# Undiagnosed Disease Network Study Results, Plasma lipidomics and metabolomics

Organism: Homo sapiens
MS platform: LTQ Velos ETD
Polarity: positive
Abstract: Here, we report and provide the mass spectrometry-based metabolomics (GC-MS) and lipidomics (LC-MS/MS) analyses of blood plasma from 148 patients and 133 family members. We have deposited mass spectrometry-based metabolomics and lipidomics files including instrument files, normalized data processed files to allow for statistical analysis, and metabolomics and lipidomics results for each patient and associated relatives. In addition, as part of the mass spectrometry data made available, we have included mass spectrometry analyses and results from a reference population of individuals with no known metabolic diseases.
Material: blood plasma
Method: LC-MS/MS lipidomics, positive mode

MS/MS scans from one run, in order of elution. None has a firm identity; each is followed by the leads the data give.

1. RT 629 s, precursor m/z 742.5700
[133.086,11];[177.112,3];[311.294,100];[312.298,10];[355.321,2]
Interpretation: Tentatively CCCCCCCCCCCCCCCCCC(=O)OCCOCCOCCOCCOCCOCCOCCOCCOCCOCCO or a related isomer (C38H76O12, [M+NH4]+). Class: Fatty Acyls.
Structure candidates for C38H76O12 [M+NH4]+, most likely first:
  CCCCCCCCCCCCCCCCCC(=O)OCCOCCOCCOCCOCCOCCOCCOCCOCCOCCO (0.69)
  none of these (0.31)
Peak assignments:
  m/z 133.086 C6H13O3+
  m/z 311.294 C20H39O2+

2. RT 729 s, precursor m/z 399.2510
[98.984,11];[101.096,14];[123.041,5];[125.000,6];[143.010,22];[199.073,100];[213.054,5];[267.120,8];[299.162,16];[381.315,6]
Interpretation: [M+H]+ of C18H39O7P, probably Tri(butoxyethyl)phosphate, CCCCOCCOP(=O)(OCCOCCCC)OCCOCCCC. Class: Organic phosphoric acids and derivatives.
Structure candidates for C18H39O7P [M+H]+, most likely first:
  Tri(butoxyethyl)phosphate, CCCCOCCOP(=O)(OCCOCCCC)OCCOCCCC (0.89)
  none of these (0.11)
Peak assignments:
  m/z 98.984 H4O4P+
  m/z 101.096 C6H13O+ (*CCOCCCC)
  m/z 125.000 C2H6O4P+
  m/z 143.010 C2H8O5P+
  m/z 199.073 C6H16O5P+
  m/z 299.162 C12H28O6P+ (*OP(=O)(OCCOCCCC)OCCOCCCC)

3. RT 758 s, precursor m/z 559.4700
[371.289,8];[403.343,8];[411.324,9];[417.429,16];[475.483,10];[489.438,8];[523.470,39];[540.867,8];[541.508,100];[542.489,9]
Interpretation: Tentative composition C36H63O4+. This scan alone may not settle the call.

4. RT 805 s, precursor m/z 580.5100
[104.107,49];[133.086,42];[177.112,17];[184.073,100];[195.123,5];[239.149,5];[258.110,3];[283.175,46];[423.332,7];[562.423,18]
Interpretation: Small ions: 133.086 C6H13O3+, 104.107 C5H14NO+. Often a marker: 133.086 (polyethylene glycol unit), 104.107 (choline); isomers are possible.

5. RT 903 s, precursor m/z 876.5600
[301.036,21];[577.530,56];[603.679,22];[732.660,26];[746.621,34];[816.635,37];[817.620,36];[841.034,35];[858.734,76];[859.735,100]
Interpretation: Tentative composition C45H83NO13P+. This scan alone may not settle the call.

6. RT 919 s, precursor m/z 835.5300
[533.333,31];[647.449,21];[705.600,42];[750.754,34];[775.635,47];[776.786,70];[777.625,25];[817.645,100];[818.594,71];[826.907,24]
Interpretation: Tentative composition C48H76NaO10+. This scan alone may not settle the call. Much of the strong signal is not assigned to this ion.

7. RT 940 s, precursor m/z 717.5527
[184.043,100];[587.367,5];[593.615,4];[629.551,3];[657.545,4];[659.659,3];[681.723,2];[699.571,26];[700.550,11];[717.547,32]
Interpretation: Tentative formulas, best first: C39H78N2O7P+ 0.23.

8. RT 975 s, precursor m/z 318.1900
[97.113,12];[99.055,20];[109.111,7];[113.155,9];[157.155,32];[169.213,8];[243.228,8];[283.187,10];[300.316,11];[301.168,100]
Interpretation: Ion formula C15H28NO6+; adduct and structure open. This scan alone may not settle the call.

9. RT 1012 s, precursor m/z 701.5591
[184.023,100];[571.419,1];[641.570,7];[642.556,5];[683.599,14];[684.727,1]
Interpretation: Tentative composition C39H78N2O6P+. This scan alone may not settle the call.

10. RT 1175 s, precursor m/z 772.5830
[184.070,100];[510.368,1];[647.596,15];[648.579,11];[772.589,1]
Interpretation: Ion formula C43H83NO8P+; adduct and structure open.

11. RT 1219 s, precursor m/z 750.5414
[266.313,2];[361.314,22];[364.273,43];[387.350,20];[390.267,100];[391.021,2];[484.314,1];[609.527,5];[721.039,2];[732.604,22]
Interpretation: Lipid PE O-38:6 (C43H76NO7P, [M+H]+); chains and positions are not fixed. This scan alone may not settle the call.
Peak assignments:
  m/z 387.350 C26H45NO+•

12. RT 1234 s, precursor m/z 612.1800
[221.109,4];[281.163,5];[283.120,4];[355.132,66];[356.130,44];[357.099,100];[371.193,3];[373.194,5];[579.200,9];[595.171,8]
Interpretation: Reads as siloxane background ion. This scan alone may not settle the call.

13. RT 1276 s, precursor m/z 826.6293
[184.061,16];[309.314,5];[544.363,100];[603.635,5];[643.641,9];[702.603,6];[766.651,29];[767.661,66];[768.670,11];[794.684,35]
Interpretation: Ion formula C47H89NO8P+; adduct and structure open. This scan alone may not settle the call. Much of the strong signal is not assigned to this ion.

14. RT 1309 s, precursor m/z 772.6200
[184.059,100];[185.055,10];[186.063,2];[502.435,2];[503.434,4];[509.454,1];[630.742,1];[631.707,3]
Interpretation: Tentative composition C44H87NO7P+. This scan alone may not settle the call.

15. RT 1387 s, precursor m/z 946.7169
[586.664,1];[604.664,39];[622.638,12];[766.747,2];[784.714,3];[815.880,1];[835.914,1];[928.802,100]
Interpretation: Tentative composition C52H100NO13+. This scan alone may not settle the call. Much of the strong signal is not assigned to this ion.

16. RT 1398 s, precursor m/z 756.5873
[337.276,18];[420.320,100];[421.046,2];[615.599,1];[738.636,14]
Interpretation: Ion formula C43H83NO7P+; adduct and structure open.

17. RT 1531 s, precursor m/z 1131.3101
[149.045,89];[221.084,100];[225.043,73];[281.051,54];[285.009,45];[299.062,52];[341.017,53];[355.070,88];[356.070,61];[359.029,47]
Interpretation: Small ions: 149.045 C5H9O5+.

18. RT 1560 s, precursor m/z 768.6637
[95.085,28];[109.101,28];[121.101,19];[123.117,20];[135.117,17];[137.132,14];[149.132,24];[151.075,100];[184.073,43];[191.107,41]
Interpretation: Small ions: 151.075 C9H11O2+, 149.132 C11H17+, 137.132 C10H17+, 135.117 C10H15+, 123.117 C9H15+, 121.101 C9H13+, 109.101 C8H13+, 95.085 C7H11+.

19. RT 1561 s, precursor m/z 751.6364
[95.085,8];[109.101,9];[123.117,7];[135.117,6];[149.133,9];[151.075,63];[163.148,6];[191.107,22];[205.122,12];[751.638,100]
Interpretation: Tentative composition C53H83O2+. Class: Prenol lipids.
Structure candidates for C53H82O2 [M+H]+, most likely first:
  plastochromanol 8, CC(C)=CCCC(C)=CCCC(C)=CCCC(C)=CCCC(C)=CCCC(C)=CCCC(C)=CCCC(C)=CCCC1(C)CCc2cc(O)c(C)c(C)c2O1 (0.16)
  plastoquinol-9, CC(C)=CCCC(C)=CCCC(C)=CCCC(C)=CCCC(C)=CCCC(C)=CCCC(C)=CCCC(C)=CCCC(C)=CCc1cc(O)c(C)c(C)c1O (0.15)
  none of these (0.69)
Peak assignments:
  m/z 95.085 C7H11+
  m/z 109.101 C8H13+
  m/z 123.117 C9H15+
  m/z 135.117 C10H15+
  m/z 149.133 C11H17+
  m/z 151.075 C9H11O2+
  m/z 163.148 C12H19+
  m/z 191.107 C12H15O2+
  m/z 205.122 C13H17O2+
  m/z 751.638 C53H83O2+ precursor

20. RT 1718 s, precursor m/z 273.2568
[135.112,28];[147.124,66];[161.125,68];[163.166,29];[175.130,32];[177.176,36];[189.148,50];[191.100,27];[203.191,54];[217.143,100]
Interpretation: Tentative composition C20H33+. This scan alone may not settle the call. Much of the strong signal is not assigned to this ion.

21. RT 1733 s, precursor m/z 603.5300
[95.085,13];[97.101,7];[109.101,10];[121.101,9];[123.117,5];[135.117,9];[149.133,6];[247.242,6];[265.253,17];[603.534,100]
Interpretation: Small ions: 149.133 C11H17+, 135.117 C10H15+, 123.117 C9H15+, 121.101 C9H13+, 109.101 C8H13+, 97.101 C7H13+, 95.085 C7H11+.

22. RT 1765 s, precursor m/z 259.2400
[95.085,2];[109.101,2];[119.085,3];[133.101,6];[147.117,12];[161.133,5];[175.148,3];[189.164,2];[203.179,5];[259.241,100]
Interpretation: Small ions: 133.101 C10H13+, 119.085 C9H11+, 109.101 C8H13+, 95.085 C7H11+.

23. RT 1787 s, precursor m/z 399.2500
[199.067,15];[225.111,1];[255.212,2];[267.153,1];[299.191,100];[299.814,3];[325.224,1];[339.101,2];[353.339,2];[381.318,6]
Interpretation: Ion formula C18H40O7P+; adduct and structure open. This scan alone may not settle the call. Much of the strong signal is not assigned to this ion.
